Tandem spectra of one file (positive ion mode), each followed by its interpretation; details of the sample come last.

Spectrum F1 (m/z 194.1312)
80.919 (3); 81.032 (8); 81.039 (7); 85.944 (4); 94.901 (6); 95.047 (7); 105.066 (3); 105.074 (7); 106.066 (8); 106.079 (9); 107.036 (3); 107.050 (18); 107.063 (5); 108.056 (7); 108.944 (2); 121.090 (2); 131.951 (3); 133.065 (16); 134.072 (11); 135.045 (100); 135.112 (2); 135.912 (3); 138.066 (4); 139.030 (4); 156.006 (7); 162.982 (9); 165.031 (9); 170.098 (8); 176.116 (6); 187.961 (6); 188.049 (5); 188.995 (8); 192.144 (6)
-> Best ion formula, uncertain: C10H16N3O+. This spectrum alone may not be enough to confirm it. Much of the strong signal is not assigned to this ion. Observed at 9.7 min.

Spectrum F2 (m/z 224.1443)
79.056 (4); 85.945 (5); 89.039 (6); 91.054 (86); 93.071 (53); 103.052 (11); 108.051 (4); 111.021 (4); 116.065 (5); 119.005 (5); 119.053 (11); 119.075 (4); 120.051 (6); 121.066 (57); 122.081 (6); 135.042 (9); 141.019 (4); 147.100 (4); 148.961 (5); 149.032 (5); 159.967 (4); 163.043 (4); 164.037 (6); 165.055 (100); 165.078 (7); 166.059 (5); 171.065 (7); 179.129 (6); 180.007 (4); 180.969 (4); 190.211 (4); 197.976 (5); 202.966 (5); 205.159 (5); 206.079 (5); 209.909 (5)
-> Small ions: 93.071 C7H9+. Formula: undetermined. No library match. Observed at 9.8 min.

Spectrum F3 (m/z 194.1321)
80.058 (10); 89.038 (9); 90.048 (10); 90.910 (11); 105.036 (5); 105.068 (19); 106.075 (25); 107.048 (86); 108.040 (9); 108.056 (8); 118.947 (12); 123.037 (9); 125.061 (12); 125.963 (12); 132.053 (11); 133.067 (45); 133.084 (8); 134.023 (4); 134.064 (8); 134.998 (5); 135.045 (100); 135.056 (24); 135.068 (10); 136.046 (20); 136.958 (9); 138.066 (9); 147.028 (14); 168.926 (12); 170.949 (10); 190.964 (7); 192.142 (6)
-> Best ion formula, uncertain: C10H16N3O+. This spectrum alone may not be enough to confirm it. Observed at 10.1 min.

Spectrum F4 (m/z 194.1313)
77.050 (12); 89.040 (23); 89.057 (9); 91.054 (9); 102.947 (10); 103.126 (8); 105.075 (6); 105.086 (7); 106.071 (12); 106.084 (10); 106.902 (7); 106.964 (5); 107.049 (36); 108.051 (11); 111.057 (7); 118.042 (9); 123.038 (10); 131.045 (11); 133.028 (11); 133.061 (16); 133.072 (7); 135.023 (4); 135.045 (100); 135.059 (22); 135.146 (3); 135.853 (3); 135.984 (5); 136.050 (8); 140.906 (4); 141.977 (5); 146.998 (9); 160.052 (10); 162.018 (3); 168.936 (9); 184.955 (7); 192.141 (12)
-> Best ion formula, uncertain: C10H16N3O+. This spectrum alone may not be enough to confirm it. Much of the strong signal is not assigned to this ion. Observed at 9.9 min.

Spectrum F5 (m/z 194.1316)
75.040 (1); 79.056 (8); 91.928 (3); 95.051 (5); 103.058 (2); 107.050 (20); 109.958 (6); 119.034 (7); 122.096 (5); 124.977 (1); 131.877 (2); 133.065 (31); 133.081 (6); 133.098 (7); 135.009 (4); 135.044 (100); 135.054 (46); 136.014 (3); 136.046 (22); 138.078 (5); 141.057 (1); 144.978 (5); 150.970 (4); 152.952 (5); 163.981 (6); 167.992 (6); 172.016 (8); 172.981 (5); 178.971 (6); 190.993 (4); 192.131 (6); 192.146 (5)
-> Best ion formula, uncertain: C10H16N3O+. This spectrum alone may not be enough to confirm it. Observed at 9.6 min.

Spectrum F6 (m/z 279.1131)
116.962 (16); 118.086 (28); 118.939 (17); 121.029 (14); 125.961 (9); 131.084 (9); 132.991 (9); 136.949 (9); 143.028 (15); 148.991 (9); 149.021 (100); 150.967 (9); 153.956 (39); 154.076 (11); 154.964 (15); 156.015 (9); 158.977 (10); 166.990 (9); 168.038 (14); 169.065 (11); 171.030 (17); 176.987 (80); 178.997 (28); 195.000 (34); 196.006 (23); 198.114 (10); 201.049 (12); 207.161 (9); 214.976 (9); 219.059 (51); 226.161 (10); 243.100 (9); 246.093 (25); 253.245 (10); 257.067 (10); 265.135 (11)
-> Small ions: 118.086 C5H12NO2+. Formula: undetermined. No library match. Observed at 9.6 min.

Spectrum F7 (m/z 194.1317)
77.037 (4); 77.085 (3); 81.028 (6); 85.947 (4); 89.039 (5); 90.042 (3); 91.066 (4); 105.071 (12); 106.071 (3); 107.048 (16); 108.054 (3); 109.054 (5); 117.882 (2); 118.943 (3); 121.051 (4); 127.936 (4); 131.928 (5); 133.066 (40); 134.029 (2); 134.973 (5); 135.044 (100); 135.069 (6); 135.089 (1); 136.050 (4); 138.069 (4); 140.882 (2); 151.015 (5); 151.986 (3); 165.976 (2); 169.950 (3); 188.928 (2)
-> Best ion formula, uncertain: C10H16N3O+. A better scan would help confirm this. Much of the strong signal is not assigned to this ion. Observed at 10.2 min.

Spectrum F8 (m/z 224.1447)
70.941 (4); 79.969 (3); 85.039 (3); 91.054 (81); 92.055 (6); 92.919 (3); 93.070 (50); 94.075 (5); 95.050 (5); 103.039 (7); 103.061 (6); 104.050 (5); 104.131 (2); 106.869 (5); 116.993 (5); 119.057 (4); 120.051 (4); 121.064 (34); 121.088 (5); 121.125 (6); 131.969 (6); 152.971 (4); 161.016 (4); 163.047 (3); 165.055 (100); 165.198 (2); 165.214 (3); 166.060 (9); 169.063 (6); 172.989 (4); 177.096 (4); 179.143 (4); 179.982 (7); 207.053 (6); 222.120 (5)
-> Candidate ion formulas, none certain: C8H22N3O2S+ 0.14. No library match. Observed at 10.1 min.

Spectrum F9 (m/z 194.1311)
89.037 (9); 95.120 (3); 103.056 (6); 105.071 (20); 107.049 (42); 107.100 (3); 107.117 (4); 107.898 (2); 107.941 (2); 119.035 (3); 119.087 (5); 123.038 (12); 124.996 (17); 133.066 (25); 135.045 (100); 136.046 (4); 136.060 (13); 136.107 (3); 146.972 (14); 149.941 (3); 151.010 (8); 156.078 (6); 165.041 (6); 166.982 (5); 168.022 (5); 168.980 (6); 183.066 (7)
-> Best ion formula, uncertain: C10H16N3O+. This spectrum alone may not be enough to confirm it. Much of the strong signal is not assigned to this ion. Observed at 10.0 min.

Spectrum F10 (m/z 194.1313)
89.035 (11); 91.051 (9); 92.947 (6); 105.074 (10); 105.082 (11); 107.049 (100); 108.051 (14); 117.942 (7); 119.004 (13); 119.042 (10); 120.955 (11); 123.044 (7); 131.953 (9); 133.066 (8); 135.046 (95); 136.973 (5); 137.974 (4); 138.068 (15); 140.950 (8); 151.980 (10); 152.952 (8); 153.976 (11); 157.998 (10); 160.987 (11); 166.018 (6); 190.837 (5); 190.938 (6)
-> Losses from the precursor: C4H8 to 138.068. Candidate ion formulas, none certain: C8H21NO2P+ 0.15. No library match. Observed at 9.8 min.

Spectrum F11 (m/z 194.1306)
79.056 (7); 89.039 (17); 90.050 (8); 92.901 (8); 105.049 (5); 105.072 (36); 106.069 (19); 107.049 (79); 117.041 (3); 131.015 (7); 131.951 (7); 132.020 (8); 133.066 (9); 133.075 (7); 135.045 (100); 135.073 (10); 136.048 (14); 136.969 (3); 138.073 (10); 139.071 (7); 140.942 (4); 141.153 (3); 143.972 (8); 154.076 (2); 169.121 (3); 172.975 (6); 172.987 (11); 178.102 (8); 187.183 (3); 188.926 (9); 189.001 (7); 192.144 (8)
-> Best ion formula, uncertain: C10H16N3O+. This spectrum alone may not be enough to confirm it. Much of the strong signal is not assigned to this ion. Observed at 10.2 min.

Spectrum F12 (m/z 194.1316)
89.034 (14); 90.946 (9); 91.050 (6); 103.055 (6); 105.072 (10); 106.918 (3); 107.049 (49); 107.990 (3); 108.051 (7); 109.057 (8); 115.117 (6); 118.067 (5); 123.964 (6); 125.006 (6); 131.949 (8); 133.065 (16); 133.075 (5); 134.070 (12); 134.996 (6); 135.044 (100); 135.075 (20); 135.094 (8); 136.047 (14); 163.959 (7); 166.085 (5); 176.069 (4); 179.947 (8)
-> Best ion formula, uncertain: C10H16N3O+. This spectrum alone may not be enough to confirm it. Observed at 9.9 min.

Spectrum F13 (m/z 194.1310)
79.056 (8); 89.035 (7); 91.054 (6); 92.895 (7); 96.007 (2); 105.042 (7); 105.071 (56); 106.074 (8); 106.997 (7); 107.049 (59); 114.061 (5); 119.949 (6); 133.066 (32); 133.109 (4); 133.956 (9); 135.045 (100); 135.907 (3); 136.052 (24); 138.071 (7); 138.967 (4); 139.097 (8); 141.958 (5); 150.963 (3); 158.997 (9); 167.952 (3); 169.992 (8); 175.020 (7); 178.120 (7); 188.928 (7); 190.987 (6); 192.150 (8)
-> Best ion formula, uncertain: C10H16N3O+. This spectrum alone may not be enough to confirm it. Confidence 0.57. Observed at 10.0 min.
Structure candidates for C10H15N3O [M+H]+, most likely first: Guanoxyfen, N=C(N)NCCCOc1ccccc1 (0.24); N-[2-(1H-imidazol-5-yl)ethyl]-3-methylbut-2-enamide, CC(C)=CC(=O)NCCc1cnc[nH]1 (0.06); none of these (0.70)
Peaks: 79.056 = C6H7+; 91.054 = C7H7+; 105.071 = C8H9+; 107.049 = C7H7O+; 133.066 = C9H9O+; 136.052 = C6H6N3O+

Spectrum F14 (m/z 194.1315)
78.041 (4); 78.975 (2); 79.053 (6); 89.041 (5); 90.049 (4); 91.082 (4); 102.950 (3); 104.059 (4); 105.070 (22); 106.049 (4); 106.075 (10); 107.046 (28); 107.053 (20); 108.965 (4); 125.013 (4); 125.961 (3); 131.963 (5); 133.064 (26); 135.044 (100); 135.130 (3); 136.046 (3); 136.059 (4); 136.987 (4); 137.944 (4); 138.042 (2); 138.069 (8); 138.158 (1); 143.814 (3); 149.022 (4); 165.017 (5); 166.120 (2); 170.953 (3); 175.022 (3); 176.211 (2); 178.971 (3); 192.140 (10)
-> Best ion formula, uncertain: C10H16N3O+. This spectrum alone may not be enough to confirm it. Observed at 9.7 min.

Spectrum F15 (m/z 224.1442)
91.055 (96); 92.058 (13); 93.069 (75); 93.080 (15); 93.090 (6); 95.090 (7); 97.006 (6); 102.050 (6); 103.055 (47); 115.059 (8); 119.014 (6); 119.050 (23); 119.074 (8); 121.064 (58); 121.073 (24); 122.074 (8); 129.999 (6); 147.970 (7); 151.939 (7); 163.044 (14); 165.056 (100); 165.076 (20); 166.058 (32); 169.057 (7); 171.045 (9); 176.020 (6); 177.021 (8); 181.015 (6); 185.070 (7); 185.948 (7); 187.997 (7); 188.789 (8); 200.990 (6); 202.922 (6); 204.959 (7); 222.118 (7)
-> Candidate ion formulas, none certain: C16H18N+ 0.78. Top candidate: [M+H]+ of C16H17N. If C16H18N+: peaks explained: 103.055 C8H7+, 93.069 C7H9+, 91.055 C7H7+. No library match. Observed at 10.2 min.

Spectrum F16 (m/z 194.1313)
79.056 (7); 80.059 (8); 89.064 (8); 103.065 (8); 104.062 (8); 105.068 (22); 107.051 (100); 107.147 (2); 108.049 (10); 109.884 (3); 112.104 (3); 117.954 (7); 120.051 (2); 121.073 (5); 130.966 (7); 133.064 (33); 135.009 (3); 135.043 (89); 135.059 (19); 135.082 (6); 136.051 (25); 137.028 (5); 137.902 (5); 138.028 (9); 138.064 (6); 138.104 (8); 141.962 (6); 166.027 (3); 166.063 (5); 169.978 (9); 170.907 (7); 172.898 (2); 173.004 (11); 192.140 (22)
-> Best ion formula, uncertain: C10H16N3O+. This spectrum alone may not be enough to confirm it. Observed at 10.1 min.
